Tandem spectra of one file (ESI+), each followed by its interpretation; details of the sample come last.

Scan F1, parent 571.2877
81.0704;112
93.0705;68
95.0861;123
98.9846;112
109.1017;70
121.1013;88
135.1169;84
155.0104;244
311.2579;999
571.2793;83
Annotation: A weak lead: LPI 16:1, C25H47O12P, [M+H]+. RT = 582 s.
Peak formulas, by exact mass: 311.2579: C19H35O3+ | 155.0104: C3H8O5P+ | 135.1169: C10H15+ | 121.1013: C9H13+ | 109.1017: C8H13+ | 98.9846: H4O4P+ | 95.0861: C7H11+ | 93.0705: C7H9+ | 81.0704: C6H9+

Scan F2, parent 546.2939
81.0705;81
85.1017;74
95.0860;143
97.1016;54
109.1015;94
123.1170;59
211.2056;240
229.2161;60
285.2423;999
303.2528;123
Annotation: A weak lead: SQMG 14:0, C23H44O11S, [M+NH4]+. RT = 581 s.
Peak formulas, by exact mass: 303.2528: C17H35O4+ | 285.2423: C17H33O3+ | 229.2161: C14H29O2+ | 211.2056: C14H27O+ | 123.1170: C9H15+ | 109.1015: C8H13+ | 97.1016: C7H13+ | 95.0860: C7H11+ | 85.1017: C6H13+ | 81.0705: C6H9+

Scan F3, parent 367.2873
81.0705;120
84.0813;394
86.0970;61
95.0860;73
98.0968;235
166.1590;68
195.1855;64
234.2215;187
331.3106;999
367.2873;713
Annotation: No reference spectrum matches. No confident formula. Losses from the precursor: HCl to 331.3106. Low-mass fragments fit 166.1590 C11H20N+, 98.0968 C6H12N+, 95.0860 C7H11+, 86.0970 C5H12N+, 84.0813 C5H10N+, 81.0705 C6H9+. Possible markers: 84.0813 (lysine or pipecolate immonium). RT = 584 s

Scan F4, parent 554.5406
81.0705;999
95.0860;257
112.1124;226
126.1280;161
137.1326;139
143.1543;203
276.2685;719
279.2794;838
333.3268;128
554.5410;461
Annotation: Tentative composition C37H68N3+. RT = 579 s.
Peak formulas, by exact mass: 554.5410: C37H68N3+ precursor | 333.3268: C22H41N2+ | 279.2794: C18H35N2+ | 276.2685: C19H34N+ | 143.1543: C8H19N2+ | 137.1326: C10H17+ | 126.1280: C8H16N+ | 112.1124: C7H14N+ | 95.0860: C7H11+ | 81.0705: C6H9+

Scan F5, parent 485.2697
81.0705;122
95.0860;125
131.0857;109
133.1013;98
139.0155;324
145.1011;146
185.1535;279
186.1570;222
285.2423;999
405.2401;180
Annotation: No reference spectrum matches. No confident formula. Low-mass fragments fit 145.1011 C11H13+, 133.1013 C10H13+, 131.0857 C10H11+, 95.0860 C7H11+, 81.0705 C6H9+. RT = 582 s

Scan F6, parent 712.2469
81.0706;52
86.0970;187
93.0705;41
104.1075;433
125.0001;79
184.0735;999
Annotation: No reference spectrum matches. No confident formula. Low-mass fragments fit 104.1075 C5H14NO+, 86.0970 C5H12N+. Possible markers: 104.1075 (choline). RT = 570 s

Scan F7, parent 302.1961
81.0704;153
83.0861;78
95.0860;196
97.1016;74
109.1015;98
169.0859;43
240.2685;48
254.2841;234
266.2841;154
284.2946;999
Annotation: Tentative composition C15H28NO5+. Much of the strong signal is not assigned to this ion. RT = 598 s

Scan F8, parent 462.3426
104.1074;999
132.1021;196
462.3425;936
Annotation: Tentatively LDGCC 14:0, CCCCCCCCCCCCCC(=O)OCC(O)COC(OCC[N+](C)(C)C)C(=O)[O-] or a related isomer (C24H47NO7, [M+H]+). RT = 593 s.
Candidates for C24H47NO7 [M+H]+, with the chance of each: LDGCC 14:0, CCCCCCCCCCCCCC(=O)OCC(O)COC(OCC[N+](C)(C)C)C(=O)[O-], p=63% | something else, p=37%
Peak formulas, by exact mass: 462.3425: C24H48NO7+ precursor | 132.1021: C6H14NO2+ | 104.1074: C5H14NO+

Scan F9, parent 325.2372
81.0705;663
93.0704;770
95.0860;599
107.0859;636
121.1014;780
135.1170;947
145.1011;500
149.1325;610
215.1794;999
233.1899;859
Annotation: Likely the lipid MG 16:3 (C19H32O4, [M+H]+). RT = 579 s.
Peak formulas, by exact mass: 233.1899: C16H25O+ loss of C3H8O3 | 215.1794: C16H23+ | 149.1325: C11H17+ | 145.1011: C11H13+ | 135.1170: C10H15+ | 121.1014: C9H13+ | 107.0859: C8H11+ | 95.0860: C7H11+ | 93.0704: C7H9+ | 81.0705: C6H9+

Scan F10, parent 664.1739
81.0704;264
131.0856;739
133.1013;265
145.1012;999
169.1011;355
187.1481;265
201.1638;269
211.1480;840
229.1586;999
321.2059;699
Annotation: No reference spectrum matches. No confident formula. Low-mass fragments fit 145.1012 C11H13+, 133.1013 C10H13+, 131.0856 C10H11+, 81.0704 C6H9+. RT = 584 s

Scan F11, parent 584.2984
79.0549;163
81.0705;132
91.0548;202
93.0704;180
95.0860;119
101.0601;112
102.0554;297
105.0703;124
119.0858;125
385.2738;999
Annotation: Tentative composition C29H47NO9P+. RT = 595 s.
Peak formulas, by exact mass: 385.2738: C25H37O3+ | 119.0858: C9H11+ | 105.0703: C8H9+ | 102.0554: C4H8NO2+ | 101.0601: C5H9O2+ | 95.0860: C7H11+ | 93.0704: C7H9+ | 91.0548: C7H7+ | 81.0705: C6H9+ | 79.0549: C6H7+

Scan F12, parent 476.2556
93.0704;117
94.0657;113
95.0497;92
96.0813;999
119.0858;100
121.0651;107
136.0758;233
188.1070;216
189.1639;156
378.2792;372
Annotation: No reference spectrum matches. Tentative formulas, best first: C26H39NO5P+ 0.33. Losses from the precursor: H3PO4 to 378.2792. Low-mass fragments fit 136.0758 C8H10NO+, 121.0651 C8H9O+, 119.0858 C9H11+, 96.0813 C6H10N+, 95.0497 C6H7O+, 94.0657 C6H8N+, 93.0704 C7H9+. Possible markers: 136.0758 (tyrosine immonium). RT = 570 s

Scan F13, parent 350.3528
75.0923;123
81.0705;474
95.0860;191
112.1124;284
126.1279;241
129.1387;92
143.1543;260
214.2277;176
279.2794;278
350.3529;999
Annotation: Tentatively CC(C)=CCCC(C)=CCCC(C)=CCNCCCNCCCCN or a related isomer (C22H43N3, [M+H]+). Class: Organonitrogen compounds. RT = 583 s.
Peak formulas, by exact mass: 350.3529: C22H44N3+ precursor | 279.2794: C18H35N2+ loss of C4H9N | 214.2277: C12H28N3+ | 143.1543: C8H19N2+ | 129.1387: C7H17N2+ | 126.1279: C8H16N+ | 112.1124: C7H14N+ | 95.0860: C7H11+ | 81.0705: C6H9+ | 75.0923: C3H11N2+

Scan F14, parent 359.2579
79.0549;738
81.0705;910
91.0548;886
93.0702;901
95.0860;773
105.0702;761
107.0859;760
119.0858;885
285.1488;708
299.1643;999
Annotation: C23H35O3+; most likely C23H34O3 as [M+H]+. No structure assigned. RT = 590 s.
Peak formulas, by exact mass: 119.0858: C9H11+ | 107.0859: C8H11+ | 105.0702: C8H9+ | 95.0860: C7H11+ | 93.0702: C7H9+ | 91.0548: C7H7+ | 81.0705: C6H9+ | 79.0549: C6H7+

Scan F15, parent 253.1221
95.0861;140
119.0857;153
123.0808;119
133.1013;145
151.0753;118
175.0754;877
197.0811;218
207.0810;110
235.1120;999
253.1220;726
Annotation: The ion is C17H17O2+. This scan alone may not settle the call. RT = 588 s.
Peak formulas, by exact mass: 253.1220: C17H17O2+ precursor | 235.1120: C17H15O+ loss of H2O | 207.0810: C15H11O+ loss of C2H6O | 175.0754: C11H11O2+ loss of C6H6 | 151.0753: C9H11O2+ | 133.1013: C10H13+ | 123.0808: C8H11O+ | 119.0857: C9H11+ | 95.0861: C7H11+

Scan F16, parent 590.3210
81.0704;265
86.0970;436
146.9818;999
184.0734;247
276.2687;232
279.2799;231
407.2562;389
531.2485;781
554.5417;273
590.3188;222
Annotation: A weak lead: LPC 22:6, C30H50NO7P, [M+Na]+. RT = 597 s.
Peak formulas, by exact mass: 590.3188: C30H50NNaO7P+ precursor | 531.2485: C27H41NaO7P+ loss of C3H9N | 276.2687: C19H34N+ | 146.9818: C2H5NaO4P+ | 86.0970: C5H12N+ | 81.0704: C6H9+

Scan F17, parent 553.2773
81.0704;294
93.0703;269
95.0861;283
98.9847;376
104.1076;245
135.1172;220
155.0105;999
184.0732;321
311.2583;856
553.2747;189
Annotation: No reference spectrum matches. No confident formula. Low-mass fragments fit 135.1172 C10H15+, 104.1076 C5H14NO+, 95.0861 C7H11+, 93.0703 C7H9+, 81.0704 C6H9+. Possible markers: 104.1076 (choline). RT = 582 s

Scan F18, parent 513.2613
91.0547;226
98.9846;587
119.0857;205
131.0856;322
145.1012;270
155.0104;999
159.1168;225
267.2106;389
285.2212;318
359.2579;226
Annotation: Tentative composition C26H42O8P+. RT = 594 s.
Peak formulas, by exact mass: 359.2579: C23H35O3+ | 285.2212: C20H29O+ | 267.2106: C20H27+ | 159.1168: C12H15+ | 155.0104: C3H8O5P+ | 145.1012: C11H13+ | 131.0856: C10H11+ | 119.0857: C9H11+ | 98.9846: H4O4P+ | 91.0547: C7H7+

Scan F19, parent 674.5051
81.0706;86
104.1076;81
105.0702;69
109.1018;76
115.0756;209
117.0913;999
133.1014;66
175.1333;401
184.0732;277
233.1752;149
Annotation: [M+NH4]+ of C33H68O12; probably PPG (11), CC(O)COC(C)COC(C)COC(C)COC(C)COC(C)COC(C)COC(C)COC(C)COC(C)COC(C)CO or a near isomer. Class: Organooxygen compounds. RT = 574 s.
Candidates for C33H68O12 [M+NH4]+, with the chance of each: PPG (11), CC(O)COC(C)COC(C)COC(C)COC(C)COC(C)COC(C)COC(C)COC(C)COC(C)COC(C)CO, p=41% | something else, p=59%
Peak formulas, by exact mass: 233.1752: C12H25O4+ | 184.0732: C9H12O4+• | 175.1333: C9H19O3+ | 133.1014: C10H13+ | 117.0913: C6H13O2+ | 115.0756: C6H11O2+ | 109.1018: C8H13+ | 105.0702: C8H9+ | 81.0706: C6H9+

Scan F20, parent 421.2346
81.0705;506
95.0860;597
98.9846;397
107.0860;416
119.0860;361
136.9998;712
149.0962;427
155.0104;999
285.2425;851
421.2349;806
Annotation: Likely the lipid LPG 14:0 (C20H41O9P, [M+H-2H2O]+). RT = 589 s.
Peak formulas, by exact mass: 421.2349: C20H38O7P+ precursor | 285.2425: C17H33O3+ | 155.0104: C3H8O5P+ | 149.0962: C10H13O+ | 136.9998: C3H6O4P+ | 119.0860: C9H11+ | 107.0860: C8H11+ | 98.9846: H4O4P+ | 95.0860: C7H11+ | 81.0705: C6H9+

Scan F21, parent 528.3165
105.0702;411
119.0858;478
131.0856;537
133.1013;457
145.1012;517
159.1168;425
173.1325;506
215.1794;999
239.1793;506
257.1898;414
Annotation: Tentative composition C27H46NO9+. RT = 580 s.
Peak formulas, by exact mass: 257.1898: C18H25O+ | 239.1793: C18H23+ | 215.1794: C16H23+ | 173.1325: C13H17+ | 159.1168: C12H15+ | 145.1012: C11H13+ | 133.1013: C10H13+ | 131.0856: C10H11+ | 119.0858: C9H11+ | 105.0702: C8H9+

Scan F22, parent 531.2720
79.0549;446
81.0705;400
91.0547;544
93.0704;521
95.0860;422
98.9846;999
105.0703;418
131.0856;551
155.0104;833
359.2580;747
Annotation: A weak lead: LPG 20:5, C26H43O9P, [M+H]+. RT = 595 s.
Peak formulas, by exact mass: 359.2580: C23H35O3+ | 155.0104: C3H8O5P+ | 131.0856: C10H11+ | 105.0703: C8H9+ | 98.9846: H4O4P+ | 95.0860: C7H11+ | 93.0704: C7H9+ | 91.0547: C7H7+ | 81.0705: C6H9+ | 79.0549: C6H7+

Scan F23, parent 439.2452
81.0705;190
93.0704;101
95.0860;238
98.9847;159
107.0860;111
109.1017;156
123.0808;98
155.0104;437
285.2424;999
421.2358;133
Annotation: Likely the lipid LPG 14:0 (C20H41O9P, [M+H-H2O]+). RT = 580 s.
Peak formulas, by exact mass: 421.2358: C20H38O7P+ loss of H2O | 285.2424: C17H33O3+ | 155.0104: C3H8O5P+ | 123.0808: C8H11O+ | 109.1017: C8H13+ | 107.0860: C8H11+ | 98.9847: H4O4P+ | 95.0860: C7H11+ | 93.0704: C7H9+ | 81.0705: C6H9+

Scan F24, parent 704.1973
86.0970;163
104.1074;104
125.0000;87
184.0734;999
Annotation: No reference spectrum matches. No confident formula. Low-mass fragments fit 104.1074 C5H14NO+, 86.0970 C5H12N+. RT = 599 s

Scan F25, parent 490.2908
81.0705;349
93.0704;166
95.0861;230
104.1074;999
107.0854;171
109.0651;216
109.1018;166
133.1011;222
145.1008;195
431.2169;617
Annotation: Likely the lipid LPC 14:0 (C22H46NO7P, [M+Na]+). RT = 583 s.
Peak formulas, by exact mass: 431.2169: C19H37NaO7P+ loss of C3H9N | 145.1008: C11H13+ | 133.1011: C10H13+ | 109.1018: C8H13+ | 109.0651: C7H9O+ | 107.0854: C8H11+ | 104.1074: C5H14NO+ | 95.0861: C7H11+ | 93.0704: C7H9+ | 81.0705: C6H9+

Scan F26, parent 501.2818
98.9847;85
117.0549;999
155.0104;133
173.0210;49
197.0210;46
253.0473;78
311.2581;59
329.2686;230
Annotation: A weak lead: LPG 16:0;O, C22H45O10P, [M+H]+. RT = 585 s.
Peak formulas, by exact mass: 329.2686: C19H37O4+ | 311.2581: C19H35O3+ | 253.0473: C8H14O7P+ | 197.0210: C5H10O6P+ | 173.0210: C3H10O6P+ | 155.0104: C3H8O5P+ | 117.0549: C5H9O3+ | 98.9847: H4O4P+

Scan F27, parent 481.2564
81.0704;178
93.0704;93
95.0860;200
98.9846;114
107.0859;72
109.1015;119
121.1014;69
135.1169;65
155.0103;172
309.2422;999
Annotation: The ion is C22H42O9P+. RT = 578 s

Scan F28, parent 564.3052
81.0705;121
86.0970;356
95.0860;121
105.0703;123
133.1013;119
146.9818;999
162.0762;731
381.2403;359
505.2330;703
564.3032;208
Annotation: Likely the lipid LPC 20:5 (C28H48NO7P, [M+Na]+). RT = 582 s.
Peak formulas, by exact mass: 564.3032: C28H48NNaO7P+ precursor | 505.2330: C25H39NaO7P+ loss of C3H9N | 162.0762: C6H12NO4+ | 146.9818: C2H5NaO4P+ | 133.1013: C10H13+ | 105.0703: C8H9+ | 95.0860: C7H11+ | 86.0970: C5H12N+ | 81.0705: C6H9+

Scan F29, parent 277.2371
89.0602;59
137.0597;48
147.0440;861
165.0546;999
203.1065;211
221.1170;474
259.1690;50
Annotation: The ion is C15H33O4+. Much of the strong signal is not assigned to this ion. RT = 601 s

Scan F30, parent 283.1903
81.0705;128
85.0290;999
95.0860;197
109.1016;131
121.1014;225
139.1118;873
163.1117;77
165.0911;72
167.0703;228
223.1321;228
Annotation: Tentative composition C16H27O4+. RT = 576 s.
Candidates for C16H26O4 [M+H]+, with the chance of each: bis(prop-2-enyl) decanedioate, C=CCOC(=O)CCCCCCCCC(=O)OCC=C, p=9% | hexadecane-2,4,13,15-tetrone, CC(=O)CC(=O)CCCCCCCCC(=O)CC(C)=O, p=7% | something else, p=84%
Peak formulas, by exact mass: 167.0703: C9H11O3+ | 165.0911: C10H13O2+ | 163.1117: C11H15O+ | 139.1118: C9H15O+ | 121.1014: C9H13+ | 109.1016: C8H13+ | 95.0860: C7H11+ | 85.0290: C4H5O2+ | 81.0705: C6H9+

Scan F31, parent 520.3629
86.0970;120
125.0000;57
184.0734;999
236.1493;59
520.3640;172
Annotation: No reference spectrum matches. Tentative formulas, best first: C30H50NO6+ 0.87. If C30H50NO6+: main product ions: 236.1493 C10H22NO5+, 86.0970 C5H12N+. RT = 597 s

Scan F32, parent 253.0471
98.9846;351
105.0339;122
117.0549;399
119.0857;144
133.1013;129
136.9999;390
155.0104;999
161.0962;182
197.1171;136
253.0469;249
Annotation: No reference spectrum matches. Tentative formulas, best first: C8H14O7P+ 0.62. The first would be C8H13O7P as [M+H]+. If C8H14O7P+: assigned ions: 155.0104 C3H8O5P+, 136.9999 C3H6O4P+, 117.0549 C5H9O3+, 105.0339 C7H5O+, 98.9846 H4O4P+. RT = 590 s

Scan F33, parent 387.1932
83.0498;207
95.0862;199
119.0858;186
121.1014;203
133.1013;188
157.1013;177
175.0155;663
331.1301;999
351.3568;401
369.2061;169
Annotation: Tentative composition C21H32KO4+. This scan alone may not settle the call. RT = 576 s.
Peak formulas, by exact mass: 175.0155: C8H8KO2+ | 157.1013: C12H13+ | 133.1013: C10H13+ | 121.1014: C9H13+ | 119.0858: C9H11+ | 95.0862: C7H11+ | 83.0498: C5H7O+

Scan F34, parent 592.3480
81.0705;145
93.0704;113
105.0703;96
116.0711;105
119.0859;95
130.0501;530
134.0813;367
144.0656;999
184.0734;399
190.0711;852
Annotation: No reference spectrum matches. Tentative formulas, best first: C32H50NO9+ 0.82. If C32H50NO9+: peaks explained: 190.0711 C7H12NO5+, 119.0859 C9H11+, 105.0703 C8H9+, 93.0704 C7H9+, 81.0705 C6H9+. RT = 598 s

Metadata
Source given for the study: environmental samples
Instrument: Q Exactive
Preparation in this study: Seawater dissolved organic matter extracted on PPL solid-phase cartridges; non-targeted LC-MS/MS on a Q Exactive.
Extract: PPL solid-phase extraction
Material: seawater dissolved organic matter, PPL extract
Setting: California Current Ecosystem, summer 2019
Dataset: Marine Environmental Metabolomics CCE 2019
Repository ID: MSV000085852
